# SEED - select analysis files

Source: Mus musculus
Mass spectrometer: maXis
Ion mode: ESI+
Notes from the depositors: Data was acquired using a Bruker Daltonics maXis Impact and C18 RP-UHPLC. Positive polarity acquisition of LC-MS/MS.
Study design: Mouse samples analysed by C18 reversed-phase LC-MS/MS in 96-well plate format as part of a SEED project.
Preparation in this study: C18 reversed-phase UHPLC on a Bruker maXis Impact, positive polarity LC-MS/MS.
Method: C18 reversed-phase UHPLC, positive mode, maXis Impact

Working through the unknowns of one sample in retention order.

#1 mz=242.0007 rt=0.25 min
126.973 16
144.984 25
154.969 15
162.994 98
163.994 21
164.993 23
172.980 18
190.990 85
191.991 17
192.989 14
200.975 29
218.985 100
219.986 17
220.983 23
Likely inorganic or metal-containing ion.

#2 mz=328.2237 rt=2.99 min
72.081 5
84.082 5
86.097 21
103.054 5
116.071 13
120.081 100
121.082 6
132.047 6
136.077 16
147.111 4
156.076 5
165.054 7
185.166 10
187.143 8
C16H30N3O4+; most likely C16H29N3O4 as [M+H]+. No structure assigned.
Peaks: m/z 72.081 C4H10N+; m/z 84.082 C5H10N+; m/z 86.097 C5H12N+; m/z 103.054 C8H7+; m/z 116.071 C5H10NO2+; m/z 120.081 C8H10N+; m/z 136.077 C8H10NO+; m/z 156.076 C6H10N3O2+; m/z 185.166 C10H21N2O+

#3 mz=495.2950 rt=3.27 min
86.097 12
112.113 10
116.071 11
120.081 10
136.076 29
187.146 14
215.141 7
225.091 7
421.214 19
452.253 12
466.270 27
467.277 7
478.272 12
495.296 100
Ion formula probably C28H39N4O4+.
Peaks: m/z 86.097 C5H12N+; m/z 112.113 C7H14N+; m/z 116.071 C5H10NO2+; m/z 120.081 C8H10N+; m/z 136.076 C8H10NO+; m/z 187.146 C9H19N2O2+; m/z 215.141 C10H19N2O3+; m/z 421.214 C25H29N2O4+; m/z 466.270 C27H36N3O4+; m/z 467.277 C27H37N3O4+•; m/z 478.272 C28H36N3O4+; m/z 495.296 C28H39N4O4+ precursor
Structure candidates for C28H38N4O4 [M+H]+, most likely first: O=C1CC2NCCCNCCCCN(CCCN1)C(=O)CCc1ccc(O)c(c1)Oc1ccc2cc1 (in silico) (15%); other (85%)

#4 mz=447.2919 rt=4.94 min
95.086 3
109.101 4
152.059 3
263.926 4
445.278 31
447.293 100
Small ions: 95.086 C7H11+. Formula candidates: C21H44NaO8+, score 0.15.

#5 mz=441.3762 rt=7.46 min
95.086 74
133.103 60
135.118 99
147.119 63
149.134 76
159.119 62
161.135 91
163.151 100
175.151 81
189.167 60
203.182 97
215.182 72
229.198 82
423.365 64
The ion is C30H49O2+. Much of the strong signal is not assigned to this ion.

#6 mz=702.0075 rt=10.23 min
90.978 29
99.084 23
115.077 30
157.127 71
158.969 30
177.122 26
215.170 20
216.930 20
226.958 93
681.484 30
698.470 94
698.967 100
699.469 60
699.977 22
Small ions: 115.077 C6H11O2+.

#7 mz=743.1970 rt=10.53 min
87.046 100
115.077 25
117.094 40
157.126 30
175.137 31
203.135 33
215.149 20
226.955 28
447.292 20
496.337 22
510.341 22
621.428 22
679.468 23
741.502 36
Small ions: 115.077 C6H11O2+, 87.046 C4H7O2+.

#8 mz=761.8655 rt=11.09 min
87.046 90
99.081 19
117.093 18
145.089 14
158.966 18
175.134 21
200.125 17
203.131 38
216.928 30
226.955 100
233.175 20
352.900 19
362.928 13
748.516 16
Small ions: 117.093 C6H13O2+, 87.046 C4H7O2+.

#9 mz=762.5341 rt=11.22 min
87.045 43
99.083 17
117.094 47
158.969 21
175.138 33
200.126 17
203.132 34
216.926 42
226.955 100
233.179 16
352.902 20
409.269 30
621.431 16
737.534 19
Small ions: 87.045 C4H7O2+.

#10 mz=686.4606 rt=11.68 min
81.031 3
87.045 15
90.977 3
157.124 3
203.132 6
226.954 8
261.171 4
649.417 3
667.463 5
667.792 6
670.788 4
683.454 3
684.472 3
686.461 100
Small ions: 157.124 C9H17O2+, 87.045 C4H7O2+.
